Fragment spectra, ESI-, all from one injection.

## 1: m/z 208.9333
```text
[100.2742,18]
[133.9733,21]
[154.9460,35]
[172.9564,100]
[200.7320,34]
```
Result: Tentative composition C7H4Cl3O-. This scan alone may not settle the call. It comes off at 73 s. Energy setting: 30.

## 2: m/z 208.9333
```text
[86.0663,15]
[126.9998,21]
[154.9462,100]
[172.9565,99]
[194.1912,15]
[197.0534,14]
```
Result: Tentative composition C7H4Cl3O-. This scan alone may not settle the call. It comes off at 78 s. Energy setting: 30.

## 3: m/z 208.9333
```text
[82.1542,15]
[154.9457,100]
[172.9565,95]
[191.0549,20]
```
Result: The ion is C7H4Cl3O-. This scan alone may not settle the call. It comes off at 64 s. Energy setting: 30.

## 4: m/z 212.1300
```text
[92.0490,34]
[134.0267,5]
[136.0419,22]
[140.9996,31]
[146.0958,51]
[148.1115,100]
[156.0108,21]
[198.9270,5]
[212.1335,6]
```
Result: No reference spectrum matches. Formula candidates: C11H18NO3- (score 0.76, explains 54%). Top candidate: [M-H]- of C11H19NO3. If C11H18NO3-: peaks explained: 148.1115 C10H14N-, 146.0958 C10H12N-, 92.0490 C6H6N-. Mass differences fit CH2O2 + H2O to 148.1115. The spectrum may be mixed. It comes off at 76 s. Energy setting: 30.

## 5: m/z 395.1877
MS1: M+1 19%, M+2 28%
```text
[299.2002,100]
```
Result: Tentative composition C24H27O5-. It comes off at 82 s. Energy setting: 30.

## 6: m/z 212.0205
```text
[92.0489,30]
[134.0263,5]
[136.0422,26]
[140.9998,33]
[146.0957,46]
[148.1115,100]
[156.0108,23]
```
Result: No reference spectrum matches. No formula scored well. The spectrum may be mixed. It comes off at 82 s. Energy setting: 30.

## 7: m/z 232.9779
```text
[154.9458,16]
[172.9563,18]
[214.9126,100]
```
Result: Likely inorganic or metal-containing ion. The spectrum may be mixed. It comes off at 71 s. Energy setting: 30.

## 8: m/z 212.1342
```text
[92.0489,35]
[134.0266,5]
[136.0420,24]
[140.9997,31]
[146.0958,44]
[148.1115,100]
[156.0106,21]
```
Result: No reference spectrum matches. No formula scored well. The spectrum may be mixed. It comes off at 84 s. Energy setting: 30.

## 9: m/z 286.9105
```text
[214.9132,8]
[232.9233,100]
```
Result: Likely metal adduct ion. It comes off at 55 s. Energy setting: 30.

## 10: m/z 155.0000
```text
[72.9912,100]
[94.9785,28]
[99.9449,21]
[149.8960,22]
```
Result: Tentative composition C6H3O5-. This scan alone may not settle the call. The spectrum may be mixed. It comes off at 56 s. Energy setting: 30.

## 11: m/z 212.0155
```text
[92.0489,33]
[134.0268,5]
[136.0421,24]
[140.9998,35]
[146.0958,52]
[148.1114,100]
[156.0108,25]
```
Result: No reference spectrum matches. No formula scored well. The spectrum may be mixed. It comes off at 57 s. Energy setting: 30.

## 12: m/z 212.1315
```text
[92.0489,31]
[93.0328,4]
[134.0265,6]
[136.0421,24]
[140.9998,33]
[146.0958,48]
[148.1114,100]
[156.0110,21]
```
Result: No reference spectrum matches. No formula scored well. The spectrum may be mixed. It comes off at 51 s. Energy setting: 30.

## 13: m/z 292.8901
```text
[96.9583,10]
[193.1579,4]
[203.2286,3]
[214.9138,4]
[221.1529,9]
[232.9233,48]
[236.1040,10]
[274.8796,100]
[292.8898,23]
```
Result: Likely inorganic or metal-containing ion. The spectrum may be mixed. It comes off at 54 s. Energy setting: 30.

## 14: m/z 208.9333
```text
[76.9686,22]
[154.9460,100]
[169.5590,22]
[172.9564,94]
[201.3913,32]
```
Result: Tentative composition C7H4Cl3O-. This scan alone may not settle the call. It comes off at 82 s. Energy setting: 30.

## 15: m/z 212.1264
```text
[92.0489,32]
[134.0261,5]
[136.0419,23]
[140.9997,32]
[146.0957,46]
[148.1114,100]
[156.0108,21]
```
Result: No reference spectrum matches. No formula scored well. The spectrum may be mixed. It comes off at 62 s. Energy setting: 30.

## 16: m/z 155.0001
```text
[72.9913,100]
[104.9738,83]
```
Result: Tentative composition C6H3O5-. This scan alone may not settle the call. The spectrum may be mixed. It comes off at 54 s. Energy setting: 30.

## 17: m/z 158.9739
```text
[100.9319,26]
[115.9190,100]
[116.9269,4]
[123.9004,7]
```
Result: Likely inorganic or metal-containing ion. It comes off at 74 s. Energy setting: 30.

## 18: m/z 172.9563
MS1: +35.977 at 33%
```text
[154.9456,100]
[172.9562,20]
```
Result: Tentative composition C7H3Cl2O-. May be an in-source fragment. It comes off at 77 s. Energy setting: 30.

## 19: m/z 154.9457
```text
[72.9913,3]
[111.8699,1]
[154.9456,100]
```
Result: Likely inorganic or metal-containing ion. This scan alone may not settle the call. It comes off at 89 s. Energy setting: 30.

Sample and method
Organism or sample type: Homo sapiens
Instrument: Thermo Q Exactive Plus Orbitrap
Material: jejunum lumen supernatant
Method: CSH, negative mode
Time: time point 1
This injection: factor: Time point 1
Data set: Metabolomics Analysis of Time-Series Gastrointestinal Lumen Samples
